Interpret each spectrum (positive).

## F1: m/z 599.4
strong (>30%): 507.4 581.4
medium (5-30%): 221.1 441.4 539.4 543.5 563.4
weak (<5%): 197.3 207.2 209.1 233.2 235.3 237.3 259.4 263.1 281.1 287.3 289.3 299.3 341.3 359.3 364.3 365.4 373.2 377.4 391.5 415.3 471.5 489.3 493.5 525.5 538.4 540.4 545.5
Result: Ion formula probably C40H55O4+. The call may need more than this one scan. RT = 2305 s Collision energy 35.

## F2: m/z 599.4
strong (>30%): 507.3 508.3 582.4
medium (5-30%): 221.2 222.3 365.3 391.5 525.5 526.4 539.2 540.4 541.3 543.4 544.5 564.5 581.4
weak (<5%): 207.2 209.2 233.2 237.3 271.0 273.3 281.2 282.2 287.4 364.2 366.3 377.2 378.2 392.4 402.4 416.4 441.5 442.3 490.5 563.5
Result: Ion formula probably C40H55O4+. The call may need more than this one scan. RT = 2305 s Collision energy 35.

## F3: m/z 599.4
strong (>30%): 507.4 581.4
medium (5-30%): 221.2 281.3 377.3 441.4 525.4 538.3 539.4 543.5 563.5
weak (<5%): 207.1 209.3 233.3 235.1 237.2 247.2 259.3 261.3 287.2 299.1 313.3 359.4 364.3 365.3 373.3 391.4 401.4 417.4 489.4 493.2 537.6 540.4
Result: Ion formula probably C40H55O4+. The call may need more than this one scan. RT = 2307 s Collision energy 35.

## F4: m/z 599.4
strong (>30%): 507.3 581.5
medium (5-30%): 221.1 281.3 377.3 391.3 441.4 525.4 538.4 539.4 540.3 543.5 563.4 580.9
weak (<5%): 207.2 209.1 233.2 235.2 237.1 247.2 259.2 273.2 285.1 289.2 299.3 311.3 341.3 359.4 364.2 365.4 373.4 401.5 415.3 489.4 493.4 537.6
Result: Ion formula probably C40H55O4+. The call may need more than this one scan. RT = 2310 s Collision energy 35.

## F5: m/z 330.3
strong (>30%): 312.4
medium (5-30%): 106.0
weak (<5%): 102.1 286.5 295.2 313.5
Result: Ion formula probably C20H44NO2+. The call may need more than this one scan. RT = 2317 s Collision energy 35.

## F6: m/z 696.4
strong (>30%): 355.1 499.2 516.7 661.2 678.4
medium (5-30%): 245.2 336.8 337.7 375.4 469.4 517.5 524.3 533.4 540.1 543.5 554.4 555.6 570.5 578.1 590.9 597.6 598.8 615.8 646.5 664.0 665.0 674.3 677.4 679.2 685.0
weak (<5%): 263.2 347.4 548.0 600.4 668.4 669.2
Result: Ion formula probably C37H59N3NaO8+. The call may need more than this one scan. RT = 2322 s Collision energy 35.
Candidates for C37H59N3O8 [M+Na]+, with the chance of each: Fusaristatin B, C=C1NC(=O)C(C)C(CCC(C)C(=O)C=CC(C)=CCCC(C)CCCCCC)OC(=O)C(CCCC(=O)O)NC(=O)C(C)CNC1=O (0.31); something else (0.69)

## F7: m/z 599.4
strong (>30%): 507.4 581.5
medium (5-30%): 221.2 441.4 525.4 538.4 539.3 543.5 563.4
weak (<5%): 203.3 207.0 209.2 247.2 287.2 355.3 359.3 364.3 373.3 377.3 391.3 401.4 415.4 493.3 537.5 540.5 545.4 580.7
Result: Ion formula probably C40H55O4+. The call may need more than this one scan. RT = 2339 s Collision energy 35.

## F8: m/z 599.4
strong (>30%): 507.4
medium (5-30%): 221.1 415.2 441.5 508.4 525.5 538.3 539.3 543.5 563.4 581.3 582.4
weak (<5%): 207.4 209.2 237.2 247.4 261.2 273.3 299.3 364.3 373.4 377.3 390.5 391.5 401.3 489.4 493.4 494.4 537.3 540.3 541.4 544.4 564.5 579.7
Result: Ion formula probably C40H55O4+. The call may need more than this one scan. RT = 2341 s Collision energy 35.

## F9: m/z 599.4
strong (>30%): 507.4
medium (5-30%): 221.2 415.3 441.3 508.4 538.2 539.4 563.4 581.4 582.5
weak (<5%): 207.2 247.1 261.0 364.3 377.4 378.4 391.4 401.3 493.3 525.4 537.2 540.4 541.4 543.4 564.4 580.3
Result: Ion formula probably C40H55O4+. The call may need more than this one scan. RT = 2344 s Collision energy 35.

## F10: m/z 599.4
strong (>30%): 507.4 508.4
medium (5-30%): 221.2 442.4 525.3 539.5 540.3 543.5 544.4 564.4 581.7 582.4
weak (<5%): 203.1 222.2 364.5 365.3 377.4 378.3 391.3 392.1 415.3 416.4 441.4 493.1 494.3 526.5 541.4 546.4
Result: Ion formula probably C40H55O4+. The call may need more than this one scan. RT = 2345 s Collision energy 35.

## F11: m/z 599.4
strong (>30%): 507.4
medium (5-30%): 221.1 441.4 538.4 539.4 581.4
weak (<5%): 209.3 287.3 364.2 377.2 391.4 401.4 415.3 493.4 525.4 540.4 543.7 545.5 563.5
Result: Ion formula probably C40H55O4+. The call may need more than this one scan. RT = 2349 s Collision energy 35.

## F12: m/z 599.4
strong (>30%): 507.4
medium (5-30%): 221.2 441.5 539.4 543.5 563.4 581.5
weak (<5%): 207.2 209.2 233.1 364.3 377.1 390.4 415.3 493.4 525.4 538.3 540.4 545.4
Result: Ion formula probably C40H55O4+. The call may need more than this one scan. RT = 2351 s Collision energy 35.

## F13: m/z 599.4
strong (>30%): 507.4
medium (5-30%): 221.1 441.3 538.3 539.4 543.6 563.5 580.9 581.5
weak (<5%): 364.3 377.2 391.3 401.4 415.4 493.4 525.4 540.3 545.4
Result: Ion formula probably C40H55O4+. The call may need more than this one scan. RT = 2354 s Collision energy 35.

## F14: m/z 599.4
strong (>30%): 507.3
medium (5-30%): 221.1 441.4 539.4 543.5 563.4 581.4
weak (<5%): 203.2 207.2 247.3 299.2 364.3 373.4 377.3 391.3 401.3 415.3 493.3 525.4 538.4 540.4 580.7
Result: Ion formula probably C40H55O4+. The call may need more than this one scan. RT = 2357 s Collision energy 35.

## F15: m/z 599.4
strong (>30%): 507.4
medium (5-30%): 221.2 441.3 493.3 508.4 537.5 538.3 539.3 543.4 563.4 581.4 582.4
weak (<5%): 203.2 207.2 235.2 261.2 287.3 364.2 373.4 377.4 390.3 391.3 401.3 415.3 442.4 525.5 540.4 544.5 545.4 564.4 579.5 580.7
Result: Ion formula probably C40H55O4+. The call may need more than this one scan. RT = 2359 s Collision energy 35.

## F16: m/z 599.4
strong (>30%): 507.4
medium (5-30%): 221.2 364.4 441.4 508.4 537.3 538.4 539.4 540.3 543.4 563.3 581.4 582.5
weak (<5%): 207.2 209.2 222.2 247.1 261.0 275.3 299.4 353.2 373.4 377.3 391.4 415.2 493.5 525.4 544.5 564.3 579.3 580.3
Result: Ion formula probably C40H55O4+. The call may need more than this one scan. RT = 2361 s Collision energy 35.

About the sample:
Listed for the study as a whole: Physcomitrium patens, blank sample
Acquired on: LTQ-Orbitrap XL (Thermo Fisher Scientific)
Sample: organism: Physcomitrium patens; tissue: gametophore; strain: Gransden
Dataset: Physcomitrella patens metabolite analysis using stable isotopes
